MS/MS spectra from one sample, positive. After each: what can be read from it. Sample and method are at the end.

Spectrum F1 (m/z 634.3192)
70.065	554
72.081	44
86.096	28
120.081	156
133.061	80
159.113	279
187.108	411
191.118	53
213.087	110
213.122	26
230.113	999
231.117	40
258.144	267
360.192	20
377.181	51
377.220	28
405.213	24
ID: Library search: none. No formula scored well. Small ions: 159.113 C7H15N2O2+, 120.081 C8H10N+, 70.065 C4H8N+. Often a marker: 120.081 (phenylalanine immonium), 70.065 (proline immonium); isomers are possible. tR 1.9 min.

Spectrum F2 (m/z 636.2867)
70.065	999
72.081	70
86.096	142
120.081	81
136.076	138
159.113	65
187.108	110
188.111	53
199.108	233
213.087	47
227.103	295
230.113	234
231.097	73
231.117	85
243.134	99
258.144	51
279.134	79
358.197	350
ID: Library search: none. No formula scored well. Small ions: 159.113 C7H15N2O2+, 136.076 C8H10NO+, 120.081 C8H10N+, 86.096 C5H12N+, 72.081 C4H10N+, 70.065 C4H8N+. Often a marker: 70.065 (proline immonium); isomers are possible. tR 2.0 min.

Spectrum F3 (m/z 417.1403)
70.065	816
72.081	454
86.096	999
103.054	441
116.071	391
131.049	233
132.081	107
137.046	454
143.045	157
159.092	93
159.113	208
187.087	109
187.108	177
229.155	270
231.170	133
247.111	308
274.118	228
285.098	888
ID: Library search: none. Candidate ion formulas, none certain: C19H21N4O7+ 0.39. Neutral losses: C5H8O4 to 285.098. Small ions: 159.113 C7H15N2O2+, 159.092 C10H11N2+, 143.045 C5H7N2O3+, 137.046 C5H5N4O+, 132.081 C9H10N+, 116.071 C5H10NO2+, 103.054 C8H7+, 86.096 C5H12N+, 72.081 C4H10N+, 70.065 C4H8N+. Often a marker: 86.096 (leucine or isoleucine immonium), 70.065 (proline immonium); isomers are possible. tR 2.0 min.

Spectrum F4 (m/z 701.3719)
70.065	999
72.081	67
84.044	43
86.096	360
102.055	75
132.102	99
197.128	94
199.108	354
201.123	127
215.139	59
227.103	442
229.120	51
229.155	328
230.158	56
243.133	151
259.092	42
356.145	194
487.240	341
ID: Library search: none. No formula scored well. Small ions: 132.102 C6H14NO2+, 102.055 C4H8NO2+, 86.096 C5H12N+, 72.081 C4H10N+, 70.065 C4H8N+. Often a marker: 86.096 (leucine or isoleucine immonium), 70.065 (proline immonium); isomers are possible. tR 2.0 min.

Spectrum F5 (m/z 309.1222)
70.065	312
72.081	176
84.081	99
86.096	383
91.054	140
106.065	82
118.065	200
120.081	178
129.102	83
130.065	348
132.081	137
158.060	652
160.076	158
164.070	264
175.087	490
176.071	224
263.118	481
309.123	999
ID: Likely formula C18H16N2O3 ([M+H]+, ion C18H17N2O3+). Confidence 0.75. tR 2.0 min.
Annotated peaks: 309.123 = C18H17N2O3+ (precursor); 263.118 = C17H15N2O+ (loss of CH2O2); 176.071 = C10H10NO2+; 175.087 = C10H11N2O+; 164.070 = C9H10NO2+; 160.076 = C10H10NO+; 158.060 = C10H8NO+; 132.081 = C9H10N+; 130.065 = C9H8N+; 120.081 = C8H10N+; 118.065 = C8H8N+; 106.065 = C7H8N+; 91.054 = C7H7+; 84.081 = C5H10N+; 72.081 = C4H10N+; 70.065 = C4H8N+

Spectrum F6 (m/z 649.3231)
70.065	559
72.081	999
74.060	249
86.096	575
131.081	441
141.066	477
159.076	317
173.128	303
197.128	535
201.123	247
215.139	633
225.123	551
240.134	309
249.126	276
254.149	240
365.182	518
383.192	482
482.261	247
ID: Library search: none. No formula scored well. Small ions: 173.128 C8H17N2O2+, 159.076 C6H11N2O3+, 141.066 C6H9N2O2+, 131.081 C5H11N2O2+, 86.096 C5H12N+, 74.060 C3H8NO+, 72.081 C4H10N+, 70.065 C4H8N+. Often a marker: 86.096 (leucine or isoleucine immonium), 70.065 (proline immonium); isomers are possible. tR 2.0 min.

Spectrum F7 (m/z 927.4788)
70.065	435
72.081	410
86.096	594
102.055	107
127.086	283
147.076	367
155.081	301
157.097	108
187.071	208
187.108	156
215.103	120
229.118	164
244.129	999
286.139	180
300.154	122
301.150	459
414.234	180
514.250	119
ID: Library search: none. No formula scored well. Small ions: 155.081 C7H11N2O2+, 147.076 C5H11N2O3+, 127.086 C6H11N2O+, 102.055 C4H8NO2+, 86.096 C5H12N+, 72.081 C4H10N+, 70.065 C4H8N+. Often a marker: 86.096 (leucine or isoleucine immonium), 70.065 (proline immonium); isomers are possible. tR 2.0 min.

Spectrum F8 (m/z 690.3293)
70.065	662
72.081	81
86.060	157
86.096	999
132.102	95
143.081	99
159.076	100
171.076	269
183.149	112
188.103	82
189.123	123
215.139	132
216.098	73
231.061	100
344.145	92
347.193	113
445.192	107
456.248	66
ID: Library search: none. No formula scored well. Small ions: 171.076 C7H11N2O3+, 159.076 C6H11N2O3+, 143.081 C6H11N2O2+, 132.102 C6H14NO2+, 86.096 C5H12N+, 86.060 C4H8NO+, 72.081 C4H10N+, 70.065 C4H8N+. Often a marker: 86.096 (leucine or isoleucine immonium), 70.065 (proline immonium); isomers are possible. tR 2.0 min.

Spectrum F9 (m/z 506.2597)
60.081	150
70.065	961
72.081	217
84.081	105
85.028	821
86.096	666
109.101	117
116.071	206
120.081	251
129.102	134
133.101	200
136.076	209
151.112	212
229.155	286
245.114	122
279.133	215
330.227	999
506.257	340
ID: Ion formula probably C24H36N5O7+. Another ion of the same compound would help confirm this. Confidence 0.69. tR 2.1 min.
Annotated peaks: 506.257 = C24H36N5O7+ (precursor); 279.133 = C14H19N2O4+; 245.114 = C10H17N2O5+; 229.155 = C11H21N2O3+; 151.112 = C10H15O+; 136.076 = C8H10NO+; 133.101 = C10H13+; 129.102 = C6H13N2O+; 120.081 = C8H10N+; 116.071 = C5H10NO2+; 109.101 = C8H13+; 86.096 = C5H12N+; 85.028 = C4H5O2+; 84.081 = C5H10N+; 72.081 = C4H10N+; 70.065 = C4H8N+; 60.081 = C3H10N+

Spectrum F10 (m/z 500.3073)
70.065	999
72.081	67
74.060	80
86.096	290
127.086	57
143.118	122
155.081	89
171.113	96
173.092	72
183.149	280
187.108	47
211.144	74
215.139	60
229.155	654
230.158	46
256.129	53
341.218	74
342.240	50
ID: Likely formula C23H41N5O7 ([M+H]+, ion C23H42N5O7+). Confidence 0.83. tR 2.1 min.
Annotated peaks: 341.218 = C16H29N4O4+; 256.129 = C11H18N3O4+; 229.155 = C11H21N2O3+; 215.139 = C10H19N2O3+; 211.144 = C11H19N2O2+; 187.108 = C8H15N2O3+; 183.149 = C10H19N2O+; 173.092 = C7H13N2O3+; 171.113 = C8H15N2O2+; 155.081 = C7H11N2O2+; 143.118 = C7H15N2O+; 127.086 = C6H11N2O+; 86.096 = C5H12N+; 74.060 = C3H8NO+; 72.081 = C4H10N+; 70.065 = C4H8N+

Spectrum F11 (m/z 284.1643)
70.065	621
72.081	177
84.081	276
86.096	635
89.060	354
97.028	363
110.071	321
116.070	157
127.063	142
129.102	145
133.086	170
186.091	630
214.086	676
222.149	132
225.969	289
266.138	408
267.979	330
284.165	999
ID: Ion formula probably C18H22NO2+. Confidence 0.55. tR 2.1 min.
Annotated peaks: 284.165 = C18H22NO2+ (precursor); 214.086 = C13H12NO2+ (loss of C5H10); 186.091 = C12H12NO+ (loss of C6H10O); 116.070 = C5H10NO2+; 97.028 = C5H5O2+; 86.096 = C5H12N+; 84.081 = C5H10N+; 72.081 = C4H10N+; 70.065 = C4H8N+

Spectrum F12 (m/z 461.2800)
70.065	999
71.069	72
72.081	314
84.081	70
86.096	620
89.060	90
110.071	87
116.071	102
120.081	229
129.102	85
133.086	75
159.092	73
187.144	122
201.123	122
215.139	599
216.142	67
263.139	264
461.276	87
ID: Likely formula C21H40N4O5S ([M+H]+, ion C21H41N4O5S+). Confidence 0.75. tR 2.2 min.
Annotated peaks: 461.276 = C21H41N4O5S+ (precursor); 215.139 = C10H19N2O3+; 201.123 = C9H17N2O3+; 187.144 = C9H19N2O2+; 159.092 = C10H11N2+; 129.102 = C6H13N2O+; 120.081 = C8H10N+; 116.071 = C5H10NO2+; 110.071 = C5H8N3+; 86.096 = C5H12N+; 84.081 = C5H10N+; 72.081 = C4H10N+; 70.065 = C4H8N+

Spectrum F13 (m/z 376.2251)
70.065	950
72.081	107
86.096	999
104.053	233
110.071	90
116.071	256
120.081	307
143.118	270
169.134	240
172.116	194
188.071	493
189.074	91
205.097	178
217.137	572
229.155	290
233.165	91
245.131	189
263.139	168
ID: Likely formula C20H29N3O4 ([M+H]+, ion C20H30N3O4+). Confidence 0.74. tR 2.2 min.
Annotated peaks: 263.139 = C14H19N2O3+; 245.131 = C19H17+; 233.165 = C14H21N2O+; 229.155 = C11H21N2O3+; 205.097 = C11H13N2O2+; 188.071 = C11H10NO2+; 169.134 = C9H17N2O+; 143.118 = C7H15N2O+; 120.081 = C8H10N+; 116.071 = C5H10NO2+; 110.071 = C5H8N3+; 86.096 = C5H12N+; 72.081 = C4H10N+; 70.065 = C4H8N+

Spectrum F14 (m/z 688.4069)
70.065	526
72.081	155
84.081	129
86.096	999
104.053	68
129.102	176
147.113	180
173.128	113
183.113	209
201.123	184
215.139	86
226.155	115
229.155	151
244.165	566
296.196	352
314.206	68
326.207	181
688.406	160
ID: Ion formula probably C31H58N7O8S+. Confidence 0.71. tR 2.2 min.
Annotated peaks: 688.406 = C31H58N7O8S+ (precursor); 314.206 = C15H28N3O4+; 296.196 = C15H26N3O3+; 244.165 = C11H22N3O3+; 229.155 = C11H21N2O3+; 226.155 = C11H20N3O2+; 215.139 = C10H19N2O3+; 201.123 = C9H17N2O3+; 183.113 = C9H15N2O2+; 173.128 = C8H17N2O2+; 147.113 = C6H15N2O2+; 129.102 = C6H13N2O+; 104.053 = C4H10NS+; 86.096 = C5H12N+; 84.081 = C5H10N+; 72.081 = C4H10N+; 70.065 = C4H8N+
Structure candidates for C31H57N7O8S [M+H]+, most likely first: CCC(C)C(NC(=O)C(NC(=O)C(N)C(C)C)C(C)O)C(=O)NC(CCSC)C(=O)N1CCCC1C(=O)NC(CCCCN)C(=O)O (0.21); not listed (0.79)

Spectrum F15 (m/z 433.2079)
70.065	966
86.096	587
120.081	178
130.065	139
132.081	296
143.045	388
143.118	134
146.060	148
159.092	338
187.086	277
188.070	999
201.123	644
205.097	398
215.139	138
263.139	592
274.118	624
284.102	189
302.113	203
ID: [M+H]+ of C21H28N4O6; a weak lead is CCC(C)C(N)C(=O)NC(CC(=O)O)C(=O)NC(Cc1c[nH]c2ccccc12)C(=O)O or something close to it. Confidence 0.52. tR 2.2 min.
Annotated peaks: 302.113 = C15H16N3O4+; 284.102 = C15H14N3O3+; 274.118 = C14H16N3O3+; 263.139 = C14H19N2O3+; 215.139 = C10H19N2O3+; 205.097 = C11H13N2O2+; 201.123 = C9H17N2O3+; 188.070 = C11H10NO2+; 187.086 = C11H11N2O+; 159.092 = C10H11N2+; 146.060 = C9H8NO+; 143.118 = C7H15N2O+; 143.045 = C5H7N2O3+; 132.081 = C9H10N+; 130.065 = C9H8N+; 120.081 = C8H10N+; 86.096 = C5H12N+; 70.065 = C4H8N+

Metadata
Source given for the study: environmental samples
Acquired on: Q Exactive
Study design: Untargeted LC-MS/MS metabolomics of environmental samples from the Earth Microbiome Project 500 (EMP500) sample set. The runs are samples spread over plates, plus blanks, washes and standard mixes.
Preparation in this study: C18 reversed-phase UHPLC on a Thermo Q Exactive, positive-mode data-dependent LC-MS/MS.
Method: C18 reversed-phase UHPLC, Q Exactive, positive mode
Dataset: EMP 500 Metabolomics
